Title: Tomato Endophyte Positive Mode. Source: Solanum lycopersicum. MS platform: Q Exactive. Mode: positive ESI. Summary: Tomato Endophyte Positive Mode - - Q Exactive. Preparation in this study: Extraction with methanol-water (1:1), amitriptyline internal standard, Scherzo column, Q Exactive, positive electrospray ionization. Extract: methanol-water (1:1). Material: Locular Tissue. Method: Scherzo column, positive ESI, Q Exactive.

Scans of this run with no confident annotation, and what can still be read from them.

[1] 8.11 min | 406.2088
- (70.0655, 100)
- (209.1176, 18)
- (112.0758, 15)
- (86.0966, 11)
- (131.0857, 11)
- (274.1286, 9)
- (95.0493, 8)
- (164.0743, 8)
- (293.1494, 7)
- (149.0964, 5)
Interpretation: Tentative composition C18H32NO9+. This scan alone may not settle the call. Confidence 0.85.
Peaks: 274.1286: C12H20NO6+; 209.1176: C12H17O3+; 149.0964: C10H13O+; 131.0857: C10H11+; 95.0493: C6H7O+

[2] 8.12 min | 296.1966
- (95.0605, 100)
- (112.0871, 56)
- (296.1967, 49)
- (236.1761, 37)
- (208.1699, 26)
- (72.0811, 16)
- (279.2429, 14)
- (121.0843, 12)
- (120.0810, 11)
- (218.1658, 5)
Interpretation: Tentative composition C15H26N3O3+. This ion alone may not settle the call. Confidence 0.62.
Peaks: 296.1967: C15H26N3O3+ (precursor); 236.1761: C13H22N3O+ (C2H4O2 lost); 218.1658: C13H20N3+ (C2H6O3 lost); 208.1699: C13H22NO+ (C2H4N2O2 lost); 120.0810: C8H10N+; 112.0871: C5H10N3+; 95.0605: C5H7N2+; 72.0811: C4H10N+

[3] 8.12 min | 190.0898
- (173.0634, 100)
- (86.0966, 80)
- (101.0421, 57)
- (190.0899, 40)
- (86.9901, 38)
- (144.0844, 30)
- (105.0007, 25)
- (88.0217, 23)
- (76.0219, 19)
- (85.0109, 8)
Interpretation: Tentatively 2-(2-methylpropyl)-1,3-thiazolidine-4-carboxylic acid, CC(C)CC1NC(C(=O)O)CS1 (C8H15NO2S, [M+H]+). Confidence 0.68.
Structure candidates for C8H15NO2S [M+H]+, most likely first: 0.68 2-(2-methylpropyl)-1,3-thiazolidine-4-carboxylic acid, CC(C)CC1NC(C(=O)O)CS1; 0.05 2-butan-2-yl-1,3-thiazolidine-4-carboxylic acid, CCC(C)C1NC(C(=O)O)CS1; 0.27 none of these
Peaks: 190.0899: C8H16NO2S+ (precursor); 173.0634: C8H13O2S+ (NH3 lost); 144.0844: C7H14NS+ (CH2O2 lost); 105.0007: C3H5O2S+ (C5H11N lost); 101.0421: C5H9S+ (C3H7NO2 lost); 88.0217: C3H6NS+; 86.9901: C3H3OS+; 86.0966: C5H12N+; 85.0109: C4H5S+; 76.0219: C2H6NS+
